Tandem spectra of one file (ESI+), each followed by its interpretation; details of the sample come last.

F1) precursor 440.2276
285.1485 46
299.1642 47 C19H23O3+
313.1436 36 C19H21O4+
327.1594 50 C20H23O4+
345.1323 36 C19H21O6+ loss of C3H13NO2
345.1701 62 C20H25O5+ loss of C2H9NO3
359.1852 41 C21H27O5+ loss of CH7NO3
363.1813 38 C20H27O6+ loss of C2H7NO2
373.1658 44
377.1985 46
387.1783 45
391.1795 59
405.1931 100
423.2098 58
Ion C22H34NO8+, likely [M+NH4]+ of C22H30O8; structure open. Retention time: 463 s.

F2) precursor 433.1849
119.0858 8 C9H11+
157.1012 7 C12H13+
171.1168 7 C13H15+
241.1235 7
253.1236 8
267.1379 7 C18H19O2+
295.1331 9 C19H19O3+
309.1480 8 C20H21O3+
337.1793 7 C22H25O3+ loss of CH4O5
355.1538 10 C21H23O5+ loss of C2H6O3
373.1631 10
401.1573 13
415.1683 12
433.1878 100 C23H29O8+ precursor
Ion formula C23H29O8+; adduct and structure open. Retention time: 467 s.

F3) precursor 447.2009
119.0856 60 C9H11+
145.1010 56 C11H13+
161.0963 56 C11H13O+
173.0958 62 C12H13O+
211.1129 58
281.1548 56
323.1637 60 C21H23O3+
327.1595 69 C20H23O4+
355.1534 63 C21H23O5+ loss of C3H8O3
369.1693 66 C22H25O5+ loss of C2H6O3
387.1819 55
397.1621 54
415.1800 55
429.1868 100
Ion formula C24H31O8+; adduct and structure open. Retention time: 468 s.

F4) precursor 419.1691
253.1229 9 C17H17O2+
267.1377 9 C18H19O2+
281.1171 8 C18H17O3+
281.1501 9
295.1692 9 C20H23O2+
313.1433 11 C19H21O4+
341.1382 9 C20H21O5+ loss of C2H6O3
341.1746 14 C21H25O4+ loss of CH2O4
355.1912 9
387.1359 9
387.1855 10
401.1476 9
401.2017 13
419.1677 100 C22H27O8+ precursor
Tentative composition C22H27O8+. This scan alone may not settle the call. Retention time: 468 s.

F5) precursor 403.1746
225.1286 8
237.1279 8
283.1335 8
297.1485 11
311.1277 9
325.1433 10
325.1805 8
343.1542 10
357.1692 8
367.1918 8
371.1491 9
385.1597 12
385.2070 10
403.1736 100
Likely calcium adduct ion: CaC16H31N2O7+. Retention time: 469 s.

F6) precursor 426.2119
271.1330 44
285.1483 49 C18H21O3+
299.1273 47 C18H19O4+
303.1588 55 C18H23O4+
313.1439 55 C19H21O4+
317.1389 42 C18H21O5+
331.1539 99 C19H23O5+ loss of C2H9NO3
345.1700 47 C20H25O5+ loss of CH7NO3
349.1648 58 C19H25O6+ loss of C2H7NO2
359.1489 70 C20H23O6+ loss of CH9NO2
363.1806 59 C20H27O6+ loss of CH5NO2
377.1601 91 C20H25O7+ loss of CH7NO
391.1734 100
409.1884 67
Ion C21H32NO8+, likely [M+NH4]+ of C21H28O8; structure open. Retention time: 473 s.

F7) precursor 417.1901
171.1163 9 C13H15+
173.0963 9 C12H13O+
251.1437 9 C18H19O+
269.1537 9 C18H21O2+
293.1531 9 C20H21O2+
297.1484 9 C19H21O3+
311.1647 9 C20H23O3+
339.1591 13 C21H23O4+ loss of C2H6O3
353.1753 10 C22H25O4+ loss of CH2O2 + H2O
357.1703 10 C21H25O5+ loss of C2H4O2
371.1851 9 C22H27O5+ loss of CH2O2
385.1671 10
399.1768 17
417.1895 100 C23H29O7+ precursor
Tentative composition C23H29O7+. Retention time: 476 s.
Structure candidates for C23H28O7 [M+H]+, most likely first: COC(=O)C1CC(OC(C)=O)C=C2C1(C)CCC1C(=O)OC(c3ccoc3)CC21C (0.20) | CC(=O)OCC1=C2C(OC(C)=O)CC(C)C3(CC(c4ccoc4)OC3=O)C2CCC1 (0.03) | none of these (0.77)

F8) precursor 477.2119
95.0855 12 C7H11+
107.0857 12 C8H11+
119.0856 12 C9H11+
133.1010 14 C10H13+
145.1013 12 C11H13+
173.0961 12 C12H13O+
203.1067 11 C13H15O2+
215.1069 12 C14H15O2+
225.1277 13 C16H17O+
293.1530 13 C20H21O2+
399.1808 15 C23H27O6+ loss of C2H6O3
445.1872 11
459.1991 20
477.2141 100 C25H33O9+ precursor
Ion formula C25H33O9+; adduct and structure open. Retention time: 477 s.

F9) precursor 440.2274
285.1485 46
299.1640 37 C19H23O3+
313.1437 48 C19H21O4+
327.1590 61 C20H23O4+
331.1544 42 C19H23O5+
345.1698 99 C20H25O5+ loss of C2H9NO3
359.1852 44 C21H27O5+ loss of CH7NO3
363.1822 39
373.1655 77 C21H25O6+ loss of CH9NO2
377.1982 39
387.1785 41
391.1797 84
405.1923 100
423.2085 53
Ion C22H34NO8+, likely [M+NH4]+ of C22H30O8; structure open. Retention time: 478 s.

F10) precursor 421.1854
213.1274 14 C15H17O+
241.1227 13 C16H17O2+
255.1379 16 C17H19O2+
283.1333 19 C18H19O3+
297.1485 18 C19H21O3+
315.1588 16 C19H23O4+
325.1436 16 C20H21O4+ loss of C2H8O4
343.1539 24 C20H23O5+ loss of C2H6O3
343.1909 15 C21H27O4+ loss of CH2O4
361.1647 14 C20H25O6+ loss of C2H4O2
371.1481 13 C21H23O6+ loss of CH6O2
389.1573 17
403.1700 19
421.1874 100 C22H29O8+ precursor
Ion C22H29O8+, likely [M+H]+ of C22H28O8; structure open. Retention time: 478 s.

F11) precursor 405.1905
225.1279 18 C16H17O+
267.1380 23 C18H19O2+
281.1538 18 C19H21O2+
285.1486 20 C18H21O3+
299.1645 21 C19H23O3+
309.1483 19 C20H21O3+ loss of C2H8O4
313.1436 17 C19H21O4+ loss of C3H8O3
327.1589 29 C20H23O4+ loss of C2H6O3
345.1700 24 C20H25O5+ loss of C2H4O2
355.1542 23 C21H23O5+ loss of CH6O2
359.1856 17 C21H27O5+ loss of CH2O2
373.1656 22 C21H25O6+ loss of CH4O
387.1773 25
405.1899 100 C22H29O7+ precursor
Ion C22H29O7+, likely [M+H]+ of C22H28O7; structure open. Retention time: 480 s.

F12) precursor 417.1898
107.0856 8 C8H11+
195.1171 8 C15H15+
209.1320 8 C16H17+
279.1379 8 C19H19O2+
283.1333 8 C18H19O3+
285.1489 8 C18H21O3+
311.1639 8 C20H23O3+
325.1433 9 C20H21O4+ loss of C3H8O3
339.1594 13 C21H23O4+ loss of C2H6O3
353.1743 9 C22H25O4+ loss of CH2O2 + H2O
357.1703 9 C21H25O5+ loss of C2H4O2
385.1662 11
399.1775 14
417.1895 100 C23H29O7+ precursor
Tentative composition C23H29O7+. Retention time: 482 s.

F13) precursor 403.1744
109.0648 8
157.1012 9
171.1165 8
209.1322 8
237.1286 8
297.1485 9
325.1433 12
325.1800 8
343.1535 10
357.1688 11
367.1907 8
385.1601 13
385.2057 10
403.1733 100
Likely calcium adduct ion: CaC16H31N2O7+. Retention time: 483 s.

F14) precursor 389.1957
269.1539 32 C18H21O2+
283.1331 30 C18H19O3+
283.1692 40 C19H23O2+
293.1532 27 C20H21O2+ loss of C2H8O4
311.1278 25 C19H19O4+ loss of C3H10O2
311.1640 38 C20H23O3+ loss of C2H6O3
325.1797 32 C21H25O3+ loss of CH2O2 + H2O
329.1381 26 C19H21O5+ loss of C3H8O
329.1747 38 C20H25O4+ loss of C2H4O2
343.1908 39 C21H27O4+ loss of CH2O2
345.1677 41
371.1453 27
371.1868 46
389.1966 100 C22H29O6+ precursor
Ion formula C22H29O6+; adduct and structure open. Retention time: 485 s.
Structure candidates for C22H28O6 [M+H]+, most likely first: Quassin, COC1=CC(C)C2CC3OC(=O)CC4C(C)=C(OC)C(=O)C(C2(C)C1=O)C34C (0.45) | COC1=CC(C)C2CC3OC(=O)C=C4C(C)C5OCOC5C(C43C)C2(C)C1=O (0.03) | none of these (0.52)

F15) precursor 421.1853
255.1384 19 C17H19O2+
269.1537 15 C18H21O2+
283.1330 20 C18H19O3+
297.1485 21 C19H21O3+
301.1433 15 C18H21O4+
315.1590 18 C19H23O4+
325.1424 15 C20H21O4+ loss of C2H8O4
343.1539 21 C20H23O5+ loss of C2H6O3
343.1911 15 C21H27O4+ loss of CH2O4
371.1479 15 C21H23O6+ loss of CH6O2
389.1584 20 C21H25O7+ loss of CH4O
403.1679 17
403.2210 15
421.1874 100 C22H29O8+ precursor
Ion C22H29O8+, likely [M+H]+ of C22H28O8; structure open. Retention time: 485 s.

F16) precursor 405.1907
225.1278 18 C16H17O+
239.1429 16 C17H19O+
267.1381 22 C18H19O2+
281.1540 20 C19H21O2+
285.1491 18 C18H21O3+
299.1642 20 C19H23O3+
309.1485 18 C20H21O3+ loss of C2H8O4
327.1589 30 C20H23O4+ loss of C2H6O3
341.1750 19 C21H25O4+ loss of CH2O2 + H2O
345.1701 22 C20H25O5+ loss of C2H4O2
359.1857 21 C21H27O5+ loss of CH2O2
373.1656 20 C21H25O6+ loss of CH4O
387.1779 29
405.1903 100 C22H29O7+ precursor
Ion C22H29O7+, likely [M+H]+ of C22H28O7; structure open. Retention time: 486 s.

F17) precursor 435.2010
255.1378 18 C17H19O2+
269.1530 15 C18H21O2+
279.1380 16
297.1484 22 C19H21O3+
311.1638 17 C20H23O3+
325.1432 16 C20H21O4+
329.1747 16 C20H25O4+
339.1591 17 C21H23O4+ loss of C2H8O4
343.1539 15 C20H23O5+ loss of C3H8O3
357.1698 25 C21H25O5+ loss of C2H6O3
385.1642 17 C22H25O6+ loss of CH6O2
403.1785 19
417.1877 26
435.2015 100 C23H31O8+ precursor
Ion C23H31O8+, likely [M+H]+ of C23H30O8; structure open. Likely class: Prenol lipids. Retention time: 486 s.

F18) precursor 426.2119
243.1382 40 C16H19O2+
271.1332 55
285.1485 45 C18H21O3+
299.1273 50 C18H19O4+
313.1431 58 C19H21O4+
317.1384 48 C18H21O5+
331.1538 72 C19H23O5+ loss of C2H9NO3
345.1698 43 C20H25O5+ loss of CH7NO3
349.1646 53 C19H25O6+ loss of C2H7NO2
359.1487 74 C20H23O6+ loss of CH9NO2
363.1804 47 C20H27O6+ loss of CH5NO2
377.1595 96 C20H25O7+ loss of CH7NO
391.1728 100
409.1866 61 C21H29O8+ loss of NH3
Ion C21H32NO8+, likely [M+NH4]+ of C21H28O8; structure open. Retention time: 487 s.

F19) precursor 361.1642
241.1225 23 C16H17O2+
255.1383 27 C17H19O2+
269.1534 18 C18H21O2+ loss of C2H4O4
283.1334 25 C18H19O3+ loss of C2H6O3
283.1692 27 C19H23O2+ loss of CH2O4
297.1488 18 C19H21O3+ loss of CH2O2 + H2O
301.1437 24 C18H21O4+ loss of C2H4O2
301.1797 19
315.1589 25 C19H23O4+ loss of CH2O2
329.1379 19 C19H21O5+ loss of CH4O
329.1754 22
343.1534 27 C20H23O5+ loss of H2O
343.1909 27
361.1629 100 C20H25O6+ precursor
Ion C20H25O6+, likely [M+H]+ of C20H24O6; structure open. Retention time: 490 s.

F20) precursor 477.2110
107.0856 10 C8H11+
109.0650 10 C7H9O+
119.0855 11 C9H11+
133.1011 11 C10H13+
135.0805 11 C9H11O+
163.0752 9 C10H11O2+
173.0965 17 C12H13O+
279.1380 12 C19H19O2+
339.1595 14 C21H23O4+
353.1741 12 C22H25O4+
367.1532 10 C22H23O5+
399.1797 11 C23H27O6+ loss of C2H6O3
445.1860 12 C24H29O8+ loss of CH4O
477.2131 100 C25H33O9+ precursor
Tentative composition C25H33O9+. Retention time: 491 s.

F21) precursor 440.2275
285.1484 43
299.1646 43 C19H23O3+
313.1434 59 C19H21O4+
327.1590 53 C20H23O4+
331.1538 44 C19H23O5+
345.1701 82 C20H25O5+ loss of C2H9NO3
359.1856 39 C21H27O5+ loss of CH7NO3
363.1807 48 C20H27O6+ loss of C2H7NO2
373.1642 74 C21H25O6+ loss of CH9NO2
377.1984 39
387.1785 49
391.1785 79
405.1925 100
423.2050 67
Ion C22H34NO8+, likely [M+NH4]+ of C22H30O8; structure open. Retention time: 491 s.

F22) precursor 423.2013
107.0854 62 C8H11+
157.1012 72 C12H13+
229.1231 62 C15H17O2+
271.1331 69 C17H19O3+
285.1483 78 C18H21O3+
299.1332 62
299.1601 60
313.1436 92 C19H21O4+
327.1595 78 C20H23O4+ loss of C2H8O4
331.1534 65 C19H23O5+ loss of C3H8O3
345.1697 86 C20H25O5+ loss of C2H6O3
373.1640 80 C21H25O6+ loss of CH6O2
405.1908 62 C22H29O7+ loss of H2O
423.2066 100
Ion C22H31O8+, likely [M+H]+ of C22H30O8; structure open. Retention time: 492 s.

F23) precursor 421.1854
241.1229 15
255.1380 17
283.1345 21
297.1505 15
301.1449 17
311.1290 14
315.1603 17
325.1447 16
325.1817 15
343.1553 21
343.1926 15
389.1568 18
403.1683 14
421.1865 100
Ion C22H29O8+, likely [M+H]+ of C22H28O8; structure open. Retention time: 492 s.

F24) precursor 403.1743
171.1164 8 C13H15+
225.1279 9 C16H17O+
265.1239 9
283.1333 10 C18H19O3+
297.1486 10 C19H21O3+
297.1847 9 C20H25O2+
311.1638 8 C20H23O3+ loss of C2H4O4
325.1499 11
325.1749 11
343.1536 11 C20H23O5+ loss of C2H4O2
343.1907 8
385.1600 10
385.2047 8
403.1734 100 C22H27O7+ precursor
Tentative composition C22H27O7+. Retention time: 492 s.

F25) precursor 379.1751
171.1169 32 C13H15+
199.1116 29 C14H15O+
213.1275 28 C15H17O+
241.1225 39 C16H17O2+
255.1381 32 C17H19O2+
259.1328 27 C16H19O3+
273.1496 35
283.1340 28
287.1289 30
301.1448 52
315.1606 29
319.1552 36
347.1497 30 C19H23O6+ loss of CH4O
379.1751 100 C20H27O7+ precursor
Ion C20H27O7+, likely [M+H]+ of C20H26O7; structure open. Retention time: 495 s.

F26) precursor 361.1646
241.1228 20 C16H17O2+
255.1380 26 C17H19O2+
269.1537 19 C18H21O2+ loss of C2H4O4
283.1329 28 C18H19O3+ loss of C2H6O3
283.1694 23 C19H23O2+ loss of CH2O4
297.1484 19 C19H21O3+ loss of CH2O2 + H2O
297.1851 17
301.1439 27 C18H21O4+ loss of C2H4O2
301.1799 17
315.1587 24 C19H23O4+ loss of CH2O2
329.1749 18
343.1533 25 C20H23O5+ loss of H2O
343.1906 31
361.1630 100 C20H25O6+ precursor
Ion C20H25O6+, likely [M+H]+ of C20H24O6; structure open. Retention time: 496 s.

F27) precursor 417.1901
133.1011 7 C10H13+
159.0806 7 C11H11O+
215.1069 7 C14H15O2+
225.1281 8 C16H17O+
279.1380 9 C19H19O2+
311.1639 8 C20H23O3+
325.1438 8 C20H21O4+ loss of C3H8O3
339.1583 8 C21H23O4+ loss of C2H6O3
353.1747 8 C22H25O4+ loss of CH2O2 + H2O
357.1692 11 C21H25O5+ loss of C2H4O2
371.1829 10
385.1645 10 C22H25O6+ loss of CH4O
399.1766 12
417.1894 100 C23H29O7+ precursor
Tentative composition C23H29O7+. Retention time: 497 s.

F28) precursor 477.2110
95.0856 12 C7H11+
105.0699 10 C8H9+
107.0855 14 C8H11+
109.0649 11 C7H9O+
119.0856 12 C9H11+
121.1013 10 C9H13+
157.1015 10 C12H13+
173.0962 11 C12H13O+
177.0911 10 C11H13O2+
293.1540 10 C20H21O2+
353.1744 12 C22H25O4+
399.1766 13
459.1936 14
477.2136 100 C25H33O9+ precursor
Tentative composition C25H33O9+. This scan alone may not settle the call. Retention time: 497 s.

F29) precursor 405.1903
119.0856 13 C9H11+
239.1435 15 C17H19O+
267.1385 18 C18H19O2+
281.1537 14 C19H21O2+
285.1484 15 C18H21O3+
299.1641 18 C19H23O3+
313.1436 15 C19H21O4+ loss of C3H8O3
327.1593 24 C20H23O4+ loss of C2H6O3
345.1698 13 C20H25O5+ loss of C2H4O2
355.1538 16 C21H23O5+ loss of CH6O2
359.1851 15 C21H27O5+ loss of CH2O2
373.1644 21 C21H25O6+ loss of CH4O
387.1773 29
405.1896 100 C22H29O7+ precursor
Ion formula C22H29O7+; adduct and structure open. Retention time: 498 s.

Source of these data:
Source given for the study: environmental samples
MS platform: Q Exactive
Study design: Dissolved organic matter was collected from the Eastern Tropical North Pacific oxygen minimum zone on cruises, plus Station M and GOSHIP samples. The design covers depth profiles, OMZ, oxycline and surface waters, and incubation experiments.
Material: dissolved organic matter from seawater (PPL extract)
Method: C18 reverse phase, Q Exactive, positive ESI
Extract: solid phase extraction (PPL), methanol
Study: Lab ETNP 2017 and 2018
Keywords: DOM, marine metabolomes
